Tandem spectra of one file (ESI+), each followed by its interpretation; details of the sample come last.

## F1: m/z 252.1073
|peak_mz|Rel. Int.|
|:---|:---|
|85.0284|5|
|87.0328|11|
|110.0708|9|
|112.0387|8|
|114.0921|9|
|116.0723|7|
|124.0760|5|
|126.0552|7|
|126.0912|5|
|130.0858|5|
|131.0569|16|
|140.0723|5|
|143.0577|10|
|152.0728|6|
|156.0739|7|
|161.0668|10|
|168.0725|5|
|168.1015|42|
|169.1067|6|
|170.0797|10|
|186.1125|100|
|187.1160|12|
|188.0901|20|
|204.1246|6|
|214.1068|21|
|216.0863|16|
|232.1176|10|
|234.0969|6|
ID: Best ion formula, uncertain: C9H18NO7+. This scan alone may not settle the call. RT 19 s.

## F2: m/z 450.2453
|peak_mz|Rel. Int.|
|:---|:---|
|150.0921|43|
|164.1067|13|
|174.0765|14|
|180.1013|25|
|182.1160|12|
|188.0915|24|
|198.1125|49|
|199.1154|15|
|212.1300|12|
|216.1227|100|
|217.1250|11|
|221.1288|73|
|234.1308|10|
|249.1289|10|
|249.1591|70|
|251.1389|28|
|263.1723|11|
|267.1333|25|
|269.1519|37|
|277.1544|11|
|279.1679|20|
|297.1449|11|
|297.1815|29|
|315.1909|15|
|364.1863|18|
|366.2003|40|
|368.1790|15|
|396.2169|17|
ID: Low-mass fragments fit 150.0921 C9H12NO+. No formula scored well. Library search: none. RT 36 s.

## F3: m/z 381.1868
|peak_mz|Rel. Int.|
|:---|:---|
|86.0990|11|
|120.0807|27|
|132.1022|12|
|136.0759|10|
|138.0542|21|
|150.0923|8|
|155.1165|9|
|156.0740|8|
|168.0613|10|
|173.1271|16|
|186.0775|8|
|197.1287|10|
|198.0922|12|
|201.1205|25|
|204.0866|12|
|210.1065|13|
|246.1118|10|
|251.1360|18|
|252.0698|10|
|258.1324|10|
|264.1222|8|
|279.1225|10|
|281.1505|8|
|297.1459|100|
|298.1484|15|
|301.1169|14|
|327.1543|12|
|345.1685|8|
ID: Likely formula C15H28N2O9 ([M+H]+, ion C15H29N2O9+). This scan alone may not settle the call. RT 43 s.
Fragment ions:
  327.1543 = C15H23N2O6+ (loss of 3 H2O)
  301.1169 = C13H19NO7+•
  297.1459 = C14H21N2O5+ (loss of CH8O4)
  281.1505 = C14H21N2O4+
  264.1222 = C14H18NO4+
  258.1324 = C12H20NO5+
  252.0698 = C8H14NO8+
  246.1118 = C14H16NO3+
  204.0866 = C8H14NO5+
  198.0922 = C13H12NO+
  197.1287 = C10H17N2O2+
  138.0542 = C7H8NO2+
  136.0759 = C8H10NO+
  132.1022 = C6H14NO2+
  120.0807 = C8H10N+

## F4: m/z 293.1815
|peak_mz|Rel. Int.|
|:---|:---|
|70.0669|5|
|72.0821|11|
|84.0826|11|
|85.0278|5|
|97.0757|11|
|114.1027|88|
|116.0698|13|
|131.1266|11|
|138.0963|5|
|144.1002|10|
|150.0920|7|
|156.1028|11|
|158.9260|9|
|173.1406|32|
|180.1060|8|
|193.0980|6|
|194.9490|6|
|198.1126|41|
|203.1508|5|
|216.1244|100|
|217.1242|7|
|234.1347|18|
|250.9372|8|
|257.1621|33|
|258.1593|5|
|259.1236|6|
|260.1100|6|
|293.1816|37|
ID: Likely formula C11H24N4O5 ([M+H]+, ion C11H25N4O5+). RT 14 s.
Fragment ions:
  293.1816 = C11H25N4O5+ precursor
  257.1621 = C11H21N4O3+ (loss of 2 H2O)
  234.1347 = C10H20NO5+ (loss of CH5N3)
  203.1508 = C8H19N4O2+ (loss of C3H6O3)
  198.1126 = C10H16NO3+ (loss of CH9N3O2)
  193.0980 = C10H13N2O2+
  156.1028 = C8H14NO2+
  150.0920 = C9H12NO+
  116.0698 = C5H10NO2+
  114.1027 = C5H12N3+
  97.0757 = C5H9N2+
  85.0278 = C4H5O2+
Candidates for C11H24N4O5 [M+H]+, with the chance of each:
  NC(N)=NCCCCNCC(=O)C(O)C(O)C(O)CO (in silico) 6%
  NC(N)=NCCCCNC(C=O)C(O)C(O)C(O)CO (in silico) 5%
  something else 89%

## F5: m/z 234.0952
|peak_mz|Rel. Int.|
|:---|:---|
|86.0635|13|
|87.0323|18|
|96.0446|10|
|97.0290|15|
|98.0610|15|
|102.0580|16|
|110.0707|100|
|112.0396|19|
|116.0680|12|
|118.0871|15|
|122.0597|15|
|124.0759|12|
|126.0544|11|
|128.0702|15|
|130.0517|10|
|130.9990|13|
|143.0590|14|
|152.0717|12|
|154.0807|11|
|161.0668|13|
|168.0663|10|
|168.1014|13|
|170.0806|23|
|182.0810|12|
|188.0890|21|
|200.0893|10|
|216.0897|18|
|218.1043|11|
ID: Neutral losses: CH2O2 to 188.0890. Low-mass fragments fit 124.0759 C7H10NO+, 118.0871 C5H12NO2+, 110.0707 C5H8N3+, 96.0446 C5H6NO+. No formula scored well. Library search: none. RT 18 s.

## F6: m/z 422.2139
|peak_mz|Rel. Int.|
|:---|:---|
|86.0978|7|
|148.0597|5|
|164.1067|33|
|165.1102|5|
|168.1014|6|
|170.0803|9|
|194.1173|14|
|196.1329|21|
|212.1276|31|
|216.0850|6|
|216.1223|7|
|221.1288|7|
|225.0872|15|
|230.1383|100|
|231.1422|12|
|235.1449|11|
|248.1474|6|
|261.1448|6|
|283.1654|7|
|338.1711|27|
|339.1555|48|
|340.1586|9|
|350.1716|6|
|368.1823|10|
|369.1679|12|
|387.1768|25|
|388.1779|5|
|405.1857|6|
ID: Likely formula C17H31N3O9 ([M+H]+, ion C17H32N3O9+). RT 25 s.
Fragment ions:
  405.1857 = C17H29N2O9+ (loss of NH3)
  387.1768 = C17H27N2O8+ (loss of H2O + NH3)
  368.1823 = C17H26N3O6+ (loss of 3 H2O)
  350.1716 = C17H24N3O5+ (loss of H8O4)
  339.1555 = C16H23N2O6+ (loss of CH9NO3)
  338.1711 = C16H24N3O5+ (loss of CH8O4)
  283.1654 = C14H23N2O4+
  261.1448 = C11H21N2O5+
  230.1383 = C11H20NO4+
  225.0872 = C10H13N2O4+
  221.1288 = C12H17N2O2+
  216.1223 = C10H18NO4+
  212.1276 = C11H18NO3+
  196.1329 = C11H18NO2+
  194.1173 = C11H16NO2+
  170.0803 = C8H12NO3+
  168.1014 = C9H14NO2+
  164.1067 = C10H14NO+
  148.0597 = C5H10NO4+

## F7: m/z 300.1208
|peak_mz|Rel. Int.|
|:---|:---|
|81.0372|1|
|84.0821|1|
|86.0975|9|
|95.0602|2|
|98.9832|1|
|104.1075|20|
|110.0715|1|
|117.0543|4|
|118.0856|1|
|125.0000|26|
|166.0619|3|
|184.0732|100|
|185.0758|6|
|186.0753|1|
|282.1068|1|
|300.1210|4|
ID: Probably LPC 2:0, C10H22NO7P, as [M+H]+. RT 19 s.
Fragment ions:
  300.1210 = C10H23NO7P+ precursor
  184.0732 = C5H15NO4P+
  125.0000 = C2H6O4P+
  117.0543 = C5H9O3+
  104.1075 = C5H14NO+

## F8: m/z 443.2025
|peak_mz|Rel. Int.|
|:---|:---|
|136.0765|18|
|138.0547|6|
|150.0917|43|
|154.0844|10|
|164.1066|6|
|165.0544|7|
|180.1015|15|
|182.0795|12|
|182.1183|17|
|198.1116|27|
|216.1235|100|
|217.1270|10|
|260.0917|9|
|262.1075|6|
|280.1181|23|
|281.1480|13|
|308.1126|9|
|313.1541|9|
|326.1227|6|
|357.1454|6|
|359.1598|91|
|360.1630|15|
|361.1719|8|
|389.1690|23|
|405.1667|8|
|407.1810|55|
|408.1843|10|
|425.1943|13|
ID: Likely formula C20H30N2O9 ([M+H]+, ion C20H31N2O9+). Class: Carboxylic acids and derivatives. RT 39 s.
Fragment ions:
  425.1943 = C20H29N2O8+ (loss of H2O)
  407.1810 = C20H27N2O7+ (loss of 2 H2O)
  389.1690 = C20H25N2O6+ (loss of 3 H2O)
  359.1598 = C19H23N2O5+ (loss of CH8O4)
  357.1454 = C19H21N2O5+ (loss of CH10O4)
  326.1227 = C15H20NO7+
  313.1541 = C18H21N2O3+
  308.1126 = C15H18NO6+
  281.1480 = C14H21N2O4+
  280.1181 = C14H18NO5+
  262.1075 = C14H16NO4+
  216.1235 = C10H18NO4+
  198.1116 = C10H16NO3+
  182.1183 = C10H16NO2+
  180.1015 = C10H14NO2+
  165.0544 = C9H9O3+
  164.1066 = C10H14NO+
  150.0917 = C9H12NO+
  138.0547 = C7H8NO2+
  136.0765 = C8H10NO+
Candidates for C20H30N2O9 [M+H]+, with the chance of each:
  CC(C)C(NCC1(O)OCC(O)C(O)C1O)C(=O)NC(Cc1ccc(O)cc1)C(=O)O 18%
  CC(C)C(NCC(=O)C(O)C(O)C(O)CO)C(=O)NC(Cc1ccc(O)cc1)C(=O)O (in silico) 10%
  something else 72%

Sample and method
Source given for the study: food metagenome
Acquired on: maXis
Preparation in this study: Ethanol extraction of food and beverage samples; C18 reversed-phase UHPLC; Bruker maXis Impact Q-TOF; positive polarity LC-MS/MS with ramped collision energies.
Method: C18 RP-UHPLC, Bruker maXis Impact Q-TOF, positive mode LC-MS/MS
Extract: ethanol
Material: food and beverage
Study: Global Foodomics dataset 3500
Repository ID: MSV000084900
